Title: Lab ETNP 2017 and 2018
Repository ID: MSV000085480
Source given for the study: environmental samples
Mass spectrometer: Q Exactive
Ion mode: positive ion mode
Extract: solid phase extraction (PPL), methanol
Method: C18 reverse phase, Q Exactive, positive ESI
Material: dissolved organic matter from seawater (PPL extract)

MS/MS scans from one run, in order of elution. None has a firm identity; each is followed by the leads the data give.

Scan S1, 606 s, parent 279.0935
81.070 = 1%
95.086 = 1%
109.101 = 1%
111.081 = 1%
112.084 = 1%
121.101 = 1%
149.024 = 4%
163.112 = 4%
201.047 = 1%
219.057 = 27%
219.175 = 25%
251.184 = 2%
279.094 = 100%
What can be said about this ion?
Composition C18H16OP+; not identified further.

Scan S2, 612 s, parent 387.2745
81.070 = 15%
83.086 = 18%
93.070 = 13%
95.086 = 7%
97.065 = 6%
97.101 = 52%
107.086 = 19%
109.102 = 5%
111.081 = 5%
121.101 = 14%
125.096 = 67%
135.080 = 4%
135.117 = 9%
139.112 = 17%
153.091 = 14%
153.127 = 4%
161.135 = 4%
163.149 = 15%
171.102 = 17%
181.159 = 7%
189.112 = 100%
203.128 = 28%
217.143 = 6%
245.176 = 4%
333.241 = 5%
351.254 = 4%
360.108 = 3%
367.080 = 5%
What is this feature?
Likely formula C21H38O6 ([M+H]+, ion C21H39O6+).
Assigned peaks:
- 81.070: C6H9+
- 83.086: C6H11+
- 93.070: C7H9+
- 95.086: C7H11+
- 97.065: C6H9O+
- 97.101: C7H13+
- 107.086: C8H11+
- 109.102: C8H13+
- 111.081: C7H11O+
- 121.101: C9H13+
- 125.096: C8H13O+
- 135.080: C9H11O+
- 135.117: C10H15+
- 139.112: C9H15O+
- 153.091: C9H13O2+
- 163.149: C12H19+
- 171.102: C9H15O3+
- 181.159: C12H21O+
- 189.112: C9H17O4+ (C12H22O2 lost)
- 203.128: C10H19O4+ (C11H20O2 lost)
- 217.143: C11H21O4+ (C10H18O2 lost)
- 245.176: C13H25O4+ (C8H14O2 lost)
- 351.254: C21H35O4+ (2 H2O lost)

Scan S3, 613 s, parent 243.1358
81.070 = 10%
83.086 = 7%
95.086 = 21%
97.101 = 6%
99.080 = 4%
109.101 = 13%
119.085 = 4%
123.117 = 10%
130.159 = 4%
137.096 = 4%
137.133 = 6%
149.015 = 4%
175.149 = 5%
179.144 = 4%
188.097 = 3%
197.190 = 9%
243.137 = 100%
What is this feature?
[M+Na]+ of C14H20O2; best candidate, uncertain: 2,6-Di-tert-butyl-1,4-benzoquinone, CC(C)(C)C1=CC(=O)C=C(C(C)(C)C)C1=O. Another ion of the same compound would help confirm this.
Assigned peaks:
- 81.070: C6H9+ (C8H11NaO2 lost)
- 83.086: C6H11+ (C8H9NaO2 lost)
- 95.086: C7H11+ (C7H9NaO2 lost)
- 97.101: C7H13+ (C7H7NaO2 lost)
- 99.080: C6H11O+ (C8H9NaO lost)
- 109.101: C8H13+ (C6H7NaO2 lost)
- 119.085: C9H11+ (C5H9NaO2 lost)
- 123.117: C9H15+ (C5H5NaO2 lost)
- 137.096: C9H13O+ (C5H7NaO lost)
- 137.133: C10H17+ (C4H3NaO2 lost)
- 179.144: C12H19O+ (C2HNaO lost)
- 243.137: precursor

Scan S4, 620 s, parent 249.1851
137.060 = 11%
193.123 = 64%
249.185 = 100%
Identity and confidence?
[M+H]+ of C16H24O2, probably 3',5'-Bis(tert-butyl)-4'-hydroxyacetophenone, CC(=O)c1cc(C(C)(C)C)c(O)c(C(C)(C)C)c1.
Assigned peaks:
- 137.060: C8H9O2+ (C8H16 lost)
- 193.123: C12H17O2+ from *c1cc(C(C)=O)cc(C(C)(C)C)c1O
- 249.185: precursor
Ranked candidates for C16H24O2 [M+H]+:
- 0.86 3',5'-Bis(tert-butyl)-4'-hydroxyacetophenone, CC(=O)c1cc(C(C)(C)C)c(O)c(C(C)(C)C)c1
- 0.04 1-(3,5-dibutyl-4-hydroxyphenyl)ethanone, CCCCc1cc(C(C)=O)cc(CCCC)c1O
- 0.10 not listed

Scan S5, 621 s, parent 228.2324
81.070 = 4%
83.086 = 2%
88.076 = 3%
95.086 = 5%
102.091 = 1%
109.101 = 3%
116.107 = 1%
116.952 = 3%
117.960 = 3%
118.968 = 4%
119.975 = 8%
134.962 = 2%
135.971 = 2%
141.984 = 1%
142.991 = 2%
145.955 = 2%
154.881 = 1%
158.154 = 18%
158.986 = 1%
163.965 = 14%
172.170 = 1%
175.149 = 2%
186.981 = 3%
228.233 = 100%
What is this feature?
Likely formula C14H29NO ([M+H]+, ion C14H30NO+).

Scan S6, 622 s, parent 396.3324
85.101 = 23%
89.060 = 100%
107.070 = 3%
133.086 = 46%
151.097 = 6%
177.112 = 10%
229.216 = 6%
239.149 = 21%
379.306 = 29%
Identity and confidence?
[M+NH4]+ of C20H42O6; a weak lead is 2-[2-[2-[2-(2-decoxyethoxy)ethoxy]ethoxy]ethoxy]ethanol, CCCCCCCCCCOCCOCCOCCOCCOCCO or something close to it. Likely class: Organooxygen compounds.
Assigned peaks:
- 85.101: C6H13+
- 89.060: C4H9O2+
- 133.086: C6H13O3+
- 151.097: C6H15O4+
- 177.112: C8H17O4+
- 239.149: C10H23O6+ (C10H23N lost)
- 379.306: C20H43O6+ (NH3 lost)
Ranked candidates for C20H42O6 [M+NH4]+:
- 0.51 2-[2-[2-[2-(2-decoxyethoxy)ethoxy]ethoxy]ethoxy]ethanol, CCCCCCCCCCOCCOCCOCCOCCOCCO
- 0.06 CCCCC(C)CCCCOCCOCCOCCOCCOCCO
- 0.05 CCCCCCC(C)CCOCCOCCOCCOCCOCCO
- 0.04 CC(C)CCCCCCCOCCOCCOCCOCCOCCO
- 0.04 CCCCCC(C)CCCOCCOCCOCCOCCOCCO
- 0.30 not listed

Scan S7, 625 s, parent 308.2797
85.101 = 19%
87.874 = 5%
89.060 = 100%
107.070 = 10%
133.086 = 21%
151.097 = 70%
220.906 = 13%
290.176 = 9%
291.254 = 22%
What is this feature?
[M+NH4]+ of C16H34O4; a weak lead is 2-[2-(2-decoxyethoxy)ethoxy]ethanol, CCCCCCCCCCOCCOCCOCCO or something close to it. Likely class: Organooxygen compounds.
Assigned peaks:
- 85.101: C6H13+
- 107.070: C4H11O3+
- 151.097: C6H15O4+ (C10H23N lost)
- 291.254: C16H35O4+ (NH3 lost)
Ranked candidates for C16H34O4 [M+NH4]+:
- 0.56 2-[2-(2-decoxyethoxy)ethoxy]ethanol, CCCCCCCCCCOCCOCCOCCO
- 0.11 2-[2-[2-(8-methylnonoxy)ethoxy]ethoxy]ethanol, CC(C)CCCCCCCOCCOCCOCCO
- 0.33 not listed

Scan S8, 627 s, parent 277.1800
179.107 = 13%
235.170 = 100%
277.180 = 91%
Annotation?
Likely formula C17H24O3 ([M+H]+, ion C17H25O3+).
Assigned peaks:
- 179.107: C11H15O2+ (C6H10O lost)
- 235.170: C15H23O2+ (C2H2O lost)
- 277.180: precursor
Ranked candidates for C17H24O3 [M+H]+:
- 0.09 (3,6-ditert-butyl-2-formylphenyl) acetate, CC(=O)Oc1c(C(C)(C)C)ccc(C(C)(C)C)c1C=O
- 0.04 (2,6-ditert-butyl-4-formylphenyl) acetate, CC(=O)Oc1c(C(C)(C)C)cc(C=O)cc1C(C)(C)C
- 0.03 CC(=O)OC=C1C=C(C(C)(C)C)C(=O)C(C(C)(C)C)=C1
- 0.84 not listed

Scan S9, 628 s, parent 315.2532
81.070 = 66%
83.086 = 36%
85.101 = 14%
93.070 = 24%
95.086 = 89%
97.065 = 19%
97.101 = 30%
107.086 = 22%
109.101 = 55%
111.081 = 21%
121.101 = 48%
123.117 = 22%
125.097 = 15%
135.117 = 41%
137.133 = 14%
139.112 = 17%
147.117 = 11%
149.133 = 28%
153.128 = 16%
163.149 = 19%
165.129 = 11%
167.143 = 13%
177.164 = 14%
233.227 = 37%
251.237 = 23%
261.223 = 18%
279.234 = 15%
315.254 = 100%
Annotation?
[M+H]+ of C18H34O4; a weak lead is Octadecanedioic acid, O=C(O)CCCCCCCCCCCCCCCCC(=O)O or something close to it.
Assigned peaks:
- 81.070: C6H9+
- 83.086: C6H11+
- 85.101: C6H13+
- 93.070: C7H9+
- 95.086: C7H11+
- 97.065: C6H9O+
- 97.101: C7H13+
- 107.086: C8H11+
- 109.101: C8H13+
- 111.081: C7H11O+
- 121.101: C9H13+ (C9H22O4 lost)
- 123.117: C9H15+ (C9H20O4 lost)
- 125.097: C8H13O+ (C10H22O3 lost)
- 135.117: C10H15+ (C8H20O4 lost)
- 137.133: C10H17+ (C8H18O4 lost)
- 139.112: C9H15O+ (C9H20O3 lost)
- 147.117: C11H15+ (C7H20O4 lost)
- 149.133: C11H17+ (C7H18O4 lost)
- 153.128: C10H17O+ (C8H18O3 lost)
- 163.149: C12H19+ (C6H16O4 lost)
- 165.129: C11H17O+ (C7H18O3 lost)
- 167.143: C11H19O+ (C7H16O3 lost)
- 233.227: C17H29+ (CH6O4 lost)
- 251.237: C17H31O+ (CH2O2 + H2O lost)
- 315.254: precursor
Ranked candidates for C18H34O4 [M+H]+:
- 0.58 Octadecanedioic acid, O=C(O)CCCCCCCCCCCCCCCCC(=O)O
- 0.42 not listed

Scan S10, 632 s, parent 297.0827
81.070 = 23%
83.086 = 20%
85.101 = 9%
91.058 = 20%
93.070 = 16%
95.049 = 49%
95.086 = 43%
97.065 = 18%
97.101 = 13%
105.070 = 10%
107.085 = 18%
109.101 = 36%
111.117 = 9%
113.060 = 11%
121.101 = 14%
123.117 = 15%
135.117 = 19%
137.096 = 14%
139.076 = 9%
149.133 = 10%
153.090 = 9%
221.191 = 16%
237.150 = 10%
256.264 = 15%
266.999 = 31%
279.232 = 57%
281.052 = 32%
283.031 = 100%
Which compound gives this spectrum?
Low-mass fragments fit 113.060 C6H9O2+, 107.085 C8H11+, 105.070 C8H9+, 97.065 C6H9O+, 95.086 C7H11+, 95.049 C6H7O+, 93.070 C7H9+, 85.101 C6H13+, 83.086 C6H11+, 81.070 C6H9+.

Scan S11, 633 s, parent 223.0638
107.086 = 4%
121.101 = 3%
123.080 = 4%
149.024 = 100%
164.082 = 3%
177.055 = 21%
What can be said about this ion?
Probably not a sample metabolite as such: calcium adduct ion, CaC10H15O3+.

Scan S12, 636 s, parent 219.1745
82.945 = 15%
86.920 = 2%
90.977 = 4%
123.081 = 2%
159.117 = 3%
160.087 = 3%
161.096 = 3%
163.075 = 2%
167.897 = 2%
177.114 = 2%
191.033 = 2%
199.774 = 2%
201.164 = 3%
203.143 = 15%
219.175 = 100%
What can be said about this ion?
Composition C15H23O+; not identified further.

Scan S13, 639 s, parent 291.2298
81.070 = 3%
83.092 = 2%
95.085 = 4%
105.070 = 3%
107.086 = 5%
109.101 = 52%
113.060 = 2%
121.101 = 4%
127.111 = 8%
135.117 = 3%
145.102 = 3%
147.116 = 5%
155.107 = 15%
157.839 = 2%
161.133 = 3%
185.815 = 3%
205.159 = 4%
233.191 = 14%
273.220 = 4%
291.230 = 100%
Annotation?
Low-mass fragments fit 155.107 C9H15O2+, 147.116 C11H15+, 135.117 C10H15+, 121.101 C9H13+, 109.101 C8H13+, 105.070 C8H9+, 95.085 C7H11+, 81.070 C6H9+. Tentative formulas, best first: C17H32NaO2+ (86% of fragment height).

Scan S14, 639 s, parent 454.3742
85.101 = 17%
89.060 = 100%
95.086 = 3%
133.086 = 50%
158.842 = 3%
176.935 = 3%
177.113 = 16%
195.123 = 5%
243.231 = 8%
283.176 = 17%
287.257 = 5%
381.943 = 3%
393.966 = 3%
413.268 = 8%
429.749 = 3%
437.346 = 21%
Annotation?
[M+NH4]+ of C23H48O7; a weak lead is CCCCCCCCCCCOCCOCCOCCOCCOCCOCCO or something close to it. Likely class: Organooxygen compounds.
Assigned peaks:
- 85.101: C6H13+
- 89.060: C4H9O2+
- 133.086: C6H13O3+
- 177.113: C8H17O4+
- 195.123: C8H19O5+
- 283.176: C12H27O7+ (C11H25N lost)
- 437.346: C23H49O7+ (NH3 lost)
Ranked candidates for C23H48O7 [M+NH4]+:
- 0.65 CCCCCCCCCCCOCCOCCOCCOCCOCCOCCO
- 0.35 not listed

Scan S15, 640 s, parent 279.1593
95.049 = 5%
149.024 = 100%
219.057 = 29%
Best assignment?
[M+H]+ of C16H22O4; probably Dibutyl phthalate, CCCCOC(=O)c1ccccc1C(=O)OCCCC or a near isomer. Likely class: Benzene and substituted derivatives.
Assigned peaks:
- 95.049: C6H7O+ (C10H16O3 lost)
- 149.024: C8H5O3+ (C8H18O lost)
Ranked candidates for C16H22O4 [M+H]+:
- 0.80 Dibutyl phthalate, CCCCOC(=O)c1ccccc1C(=O)OCCCC
- 0.06 Diisobutyl phthalate, CC(C)COC(=O)c1ccccc1C(=O)OCC(C)C
- 0.14 not listed

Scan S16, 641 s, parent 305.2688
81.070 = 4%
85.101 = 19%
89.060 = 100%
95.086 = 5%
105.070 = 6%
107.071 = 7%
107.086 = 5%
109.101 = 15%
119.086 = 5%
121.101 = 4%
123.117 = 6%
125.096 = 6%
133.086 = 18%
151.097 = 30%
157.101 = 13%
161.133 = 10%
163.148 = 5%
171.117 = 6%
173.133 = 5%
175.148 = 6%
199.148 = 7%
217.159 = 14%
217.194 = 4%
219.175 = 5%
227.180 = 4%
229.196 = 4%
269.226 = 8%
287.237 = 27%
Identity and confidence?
[M+H]+ of C17H36O4; a weak lead is 2-[2-(2-undecoxyethoxy)ethoxy]ethanol, CCCCCCCCCCCOCCOCCOCCO or something close to it. Likely class: Organooxygen compounds.
Assigned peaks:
- 85.101: C6H13+
- 95.086: C7H11+
- 105.070: C8H9+
- 107.071: C4H11O3+ (C13H26O lost)
- 107.086: C8H11+ (C9H26O4 lost)
- 109.101: C8H13+ (C9H24O4 lost)
- 119.086: C9H11+ (C8H26O4 lost)
- 123.117: C9H15+ (C8H22O4 lost)
- 125.096: C8H13O+ (C9H24O3 lost)
- 151.097: C6H15O4+ (C11H22 lost)
- 161.133: C12H17+ (C5H20O4 lost)
- 163.148: C12H19+ (C5H18O4 lost)
Ranked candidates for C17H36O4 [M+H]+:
- 0.64 2-[2-(2-undecoxyethoxy)ethoxy]ethanol, CCCCCCCCCCCOCCOCCOCCO
- 0.03 2-[2-[2-(8-methyldecoxy)ethoxy]ethoxy]ethanol, CCC(C)CCCCCCCOCCOCCOCCO
- 0.33 not listed

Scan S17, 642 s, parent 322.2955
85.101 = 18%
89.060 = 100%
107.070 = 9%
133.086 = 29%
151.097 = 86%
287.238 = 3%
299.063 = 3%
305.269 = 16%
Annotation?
[M+NH4]+ of C17H36O4; a weak lead is 2-[2-(2-undecoxyethoxy)ethoxy]ethanol, CCCCCCCCCCCOCCOCCOCCO or something close to it. Likely class: Organooxygen compounds.
Assigned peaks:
- 85.101: C6H13+
- 107.070: C4H11O3+
- 151.097: C6H15O4+ (C11H25N lost)
- 305.269: C17H37O4+ (NH3 lost)
Ranked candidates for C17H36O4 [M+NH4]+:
- 0.69 2-[2-(2-undecoxyethoxy)ethoxy]ethanol, CCCCCCCCCCCOCCOCCOCCO
- 0.07 2-[2-[2-(9-methyldecoxy)ethoxy]ethoxy]ethanol, CC(C)CCCCCCCCOCCOCCOCCO
- 0.24 not listed

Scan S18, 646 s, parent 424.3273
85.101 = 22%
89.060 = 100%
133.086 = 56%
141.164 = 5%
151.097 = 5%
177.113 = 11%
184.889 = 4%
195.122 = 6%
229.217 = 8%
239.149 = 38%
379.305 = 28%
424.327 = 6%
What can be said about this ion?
Ion formula probably C21H46NO7+.
Assigned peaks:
- 85.101: C6H13+
- 89.060: C4H9O2+
- 133.086: C6H13O3+
- 141.164: C10H21+
- 151.097: C6H15O4+
- 177.113: C8H17O4+
- 195.122: C8H19O5+
- 229.217: C14H29O2+ (C7H17NO5 lost)
- 239.149: C10H23O6+ (C11H23NO lost)
- 379.305: C20H43O6+ (CH3NO lost)
- 424.327: precursor
Ranked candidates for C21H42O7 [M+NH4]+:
- 0.13 CCCCCCCCCCOCCOCCOCCOCCOCCOC=O (in silico)
- 0.87 not listed

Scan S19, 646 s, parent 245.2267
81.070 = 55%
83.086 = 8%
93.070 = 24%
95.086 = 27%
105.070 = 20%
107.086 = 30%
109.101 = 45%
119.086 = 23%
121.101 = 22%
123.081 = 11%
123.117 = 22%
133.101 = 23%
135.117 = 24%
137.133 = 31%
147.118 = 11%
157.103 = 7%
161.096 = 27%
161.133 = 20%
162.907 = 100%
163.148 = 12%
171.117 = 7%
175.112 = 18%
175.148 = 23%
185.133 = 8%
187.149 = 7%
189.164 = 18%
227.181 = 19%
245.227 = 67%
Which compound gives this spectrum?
Composition C18H29+; not identified further.
Assigned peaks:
- 81.070: C6H9+ (C12H20 lost)
- 83.086: C6H11+ (C12H18 lost)
- 93.070: C7H9+ (C11H20 lost)
- 95.086: C7H11+ (C11H18 lost)
- 105.070: C8H9+ (C10H20 lost)
- 107.086: C8H11+ (C10H18 lost)
- 109.101: C8H13+ (C10H16 lost)
- 119.086: C9H11+ (C9H18 lost)
- 121.101: C9H13+ (C9H16 lost)
- 123.117: C9H15+ (C9H14 lost)
- 133.101: C10H13+ (C8H16 lost)
- 135.117: C10H15+ (C8H14 lost)
- 137.133: C10H17+ (C8H12 lost)
- 147.118: C11H15+ (C7H14 lost)
- 161.133: C12H17+ (C6H12 lost)
- 163.148: C12H19+ (C6H10 lost)
- 175.148: C13H19+ (C5H10 lost)
- 187.149: C14H19+ (C4H10 lost)
- 189.164: C14H21+ (C4H8 lost)
- 245.227: precursor
